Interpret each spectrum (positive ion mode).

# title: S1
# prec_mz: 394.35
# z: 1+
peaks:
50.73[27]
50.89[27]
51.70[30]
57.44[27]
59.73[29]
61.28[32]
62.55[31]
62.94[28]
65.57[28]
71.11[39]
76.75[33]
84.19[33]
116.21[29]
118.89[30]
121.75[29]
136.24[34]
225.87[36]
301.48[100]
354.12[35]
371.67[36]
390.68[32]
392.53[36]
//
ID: Ion formula C21H48NO5+; adduct and structure open. This scan alone may not settle the call. RT = 1018 s Energy setting: 30.

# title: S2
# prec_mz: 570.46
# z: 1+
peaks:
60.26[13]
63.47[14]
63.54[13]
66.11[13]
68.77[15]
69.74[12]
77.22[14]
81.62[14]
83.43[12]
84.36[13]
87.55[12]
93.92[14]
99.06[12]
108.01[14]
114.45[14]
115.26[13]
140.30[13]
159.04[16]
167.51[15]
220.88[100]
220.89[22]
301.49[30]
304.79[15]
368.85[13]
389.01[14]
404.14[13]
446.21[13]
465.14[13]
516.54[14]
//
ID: Ion formula C29H64NO9+; adduct and structure open. This scan alone may not settle the call. RT = 1021 s Energy setting: 30.

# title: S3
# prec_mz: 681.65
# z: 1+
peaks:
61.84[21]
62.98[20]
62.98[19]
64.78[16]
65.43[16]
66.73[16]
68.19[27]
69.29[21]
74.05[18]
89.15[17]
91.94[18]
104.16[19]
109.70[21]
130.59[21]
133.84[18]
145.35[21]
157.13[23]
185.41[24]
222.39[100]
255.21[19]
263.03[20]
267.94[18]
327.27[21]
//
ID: Ion formula C42H85N2O4+; adduct and structure open. This scan alone may not settle the call. RT = 1024 s Energy setting: 30.

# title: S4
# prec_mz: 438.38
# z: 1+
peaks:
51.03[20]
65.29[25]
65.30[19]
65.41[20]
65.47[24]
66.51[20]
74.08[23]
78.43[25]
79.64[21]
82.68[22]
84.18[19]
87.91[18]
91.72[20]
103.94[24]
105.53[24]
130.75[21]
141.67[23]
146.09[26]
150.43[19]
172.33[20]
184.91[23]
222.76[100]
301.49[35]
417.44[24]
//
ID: Ion formula C23H52NO6+; adduct and structure open. This scan alone may not settle the call. RT = 1024 s Energy setting: 30.

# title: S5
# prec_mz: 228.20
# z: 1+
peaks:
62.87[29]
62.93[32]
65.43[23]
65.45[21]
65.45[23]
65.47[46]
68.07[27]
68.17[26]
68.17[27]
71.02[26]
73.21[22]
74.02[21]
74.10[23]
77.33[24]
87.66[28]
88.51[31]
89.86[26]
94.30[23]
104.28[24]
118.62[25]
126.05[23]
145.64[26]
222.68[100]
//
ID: Ion formula C13H26NO2+; adduct and structure open. This scan alone may not settle the call. RT = 1031 s Energy setting: 30.

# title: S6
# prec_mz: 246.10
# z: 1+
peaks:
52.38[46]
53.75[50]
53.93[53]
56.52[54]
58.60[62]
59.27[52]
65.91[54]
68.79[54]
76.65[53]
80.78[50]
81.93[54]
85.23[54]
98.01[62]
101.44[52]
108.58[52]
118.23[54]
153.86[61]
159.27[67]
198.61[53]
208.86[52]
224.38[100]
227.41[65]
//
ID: Likely calcium adduct ion: CaC9H20NO4+. This scan alone may not settle the call. Estimated probability 0.84. RT = 1033 s Energy setting: 30.

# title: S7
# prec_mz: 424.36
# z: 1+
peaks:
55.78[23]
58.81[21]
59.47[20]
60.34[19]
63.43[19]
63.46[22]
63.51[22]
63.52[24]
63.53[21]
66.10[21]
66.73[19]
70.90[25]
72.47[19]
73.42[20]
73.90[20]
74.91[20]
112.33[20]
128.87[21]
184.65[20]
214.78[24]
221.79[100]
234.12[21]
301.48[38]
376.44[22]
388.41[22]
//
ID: Ion formula C22H50NO6+; adduct and structure open. This scan alone may not settle the call. RT = 1034 s Energy setting: 30.

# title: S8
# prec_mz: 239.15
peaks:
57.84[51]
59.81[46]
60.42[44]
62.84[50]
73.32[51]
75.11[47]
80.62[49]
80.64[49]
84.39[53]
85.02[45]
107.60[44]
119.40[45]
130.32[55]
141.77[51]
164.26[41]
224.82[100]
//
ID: Ion formula C10H23O6+; adduct and structure open. This scan alone may not settle the call. The spectrum may be mixed. RT = 1049 s Energy setting: 30.

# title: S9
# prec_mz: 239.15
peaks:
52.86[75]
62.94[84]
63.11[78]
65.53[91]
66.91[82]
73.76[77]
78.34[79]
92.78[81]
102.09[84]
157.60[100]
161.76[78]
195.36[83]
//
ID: Ion formula C10H23O6+; adduct and structure open. This scan alone may not settle the call. The spectrum may be mixed. RT = 1054 s Energy setting: 30.

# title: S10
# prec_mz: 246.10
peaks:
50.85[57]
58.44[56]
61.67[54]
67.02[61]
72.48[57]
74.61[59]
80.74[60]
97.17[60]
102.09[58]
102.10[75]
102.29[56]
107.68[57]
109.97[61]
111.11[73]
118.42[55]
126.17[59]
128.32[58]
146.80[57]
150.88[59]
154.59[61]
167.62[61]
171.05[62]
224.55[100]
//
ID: Likely calcium adduct ion: CaC9H20NO4+. This scan alone may not settle the call. Estimated probability 0.84. The spectrum may be mixed. RT = 1057 s Energy setting: 30.

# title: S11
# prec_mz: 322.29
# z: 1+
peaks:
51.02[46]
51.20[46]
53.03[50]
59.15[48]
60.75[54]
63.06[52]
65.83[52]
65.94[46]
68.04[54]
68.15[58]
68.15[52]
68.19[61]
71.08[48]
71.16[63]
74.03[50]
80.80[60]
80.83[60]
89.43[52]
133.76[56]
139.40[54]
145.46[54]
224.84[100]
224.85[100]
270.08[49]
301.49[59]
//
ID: Best ion formula, uncertain: C17H40NO4+. This scan alone may not settle the call. RT = 1058 s Energy setting: 30.

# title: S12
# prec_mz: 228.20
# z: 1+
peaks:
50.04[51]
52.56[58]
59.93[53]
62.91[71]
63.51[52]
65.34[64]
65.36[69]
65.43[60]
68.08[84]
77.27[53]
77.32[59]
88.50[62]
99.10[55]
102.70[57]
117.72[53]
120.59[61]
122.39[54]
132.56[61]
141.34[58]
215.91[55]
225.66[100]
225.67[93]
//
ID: Ion formula C13H26NO2+; adduct and structure open. This scan alone may not settle the call. RT = 1058 s Energy setting: 30.

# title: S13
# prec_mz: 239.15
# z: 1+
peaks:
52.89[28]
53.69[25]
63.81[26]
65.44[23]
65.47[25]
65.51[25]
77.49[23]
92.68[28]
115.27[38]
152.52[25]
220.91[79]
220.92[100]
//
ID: Ion formula C10H23O6+; adduct and structure open. This scan alone may not settle the call. The spectrum may be mixed. RT = 1060 s Energy setting: 30.

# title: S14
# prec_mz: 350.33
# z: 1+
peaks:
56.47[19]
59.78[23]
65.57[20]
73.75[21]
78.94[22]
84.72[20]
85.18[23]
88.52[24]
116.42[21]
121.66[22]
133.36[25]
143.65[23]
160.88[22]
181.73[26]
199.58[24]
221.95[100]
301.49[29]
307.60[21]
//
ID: Best ion formula, uncertain: C19H44NO4+. This scan alone may not settle the call. RT = 1065 s Energy setting: 30.

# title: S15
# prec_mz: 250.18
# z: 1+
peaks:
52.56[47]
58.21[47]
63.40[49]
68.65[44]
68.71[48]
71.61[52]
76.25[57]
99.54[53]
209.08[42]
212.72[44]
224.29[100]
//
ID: Ion formula C13H25NNaO2+; adduct and structure open. Another ion of the same compound would help confirm this. RT = 1066 s Energy setting: 30.

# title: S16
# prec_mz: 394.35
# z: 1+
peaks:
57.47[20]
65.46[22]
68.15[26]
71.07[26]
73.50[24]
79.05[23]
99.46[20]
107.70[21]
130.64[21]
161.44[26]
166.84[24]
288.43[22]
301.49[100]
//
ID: Ion formula C21H48NO5+; adduct and structure open. This scan alone may not settle the call. RT = 1068 s Energy setting: 30.

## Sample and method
Acquired on: Thermo Q Exactive HF-X Orbitrap
Sample metadata: method: reversed phase C30, polarity switching; run type: pooled QC; chromatography: Reversed phase; Thermo Accucore C30 (150 x 2.1 mm, 2.6 µm); sec fraction: QC Pool; sample source: Plasma VLDL Fraction; material: Blood (plasma)
Data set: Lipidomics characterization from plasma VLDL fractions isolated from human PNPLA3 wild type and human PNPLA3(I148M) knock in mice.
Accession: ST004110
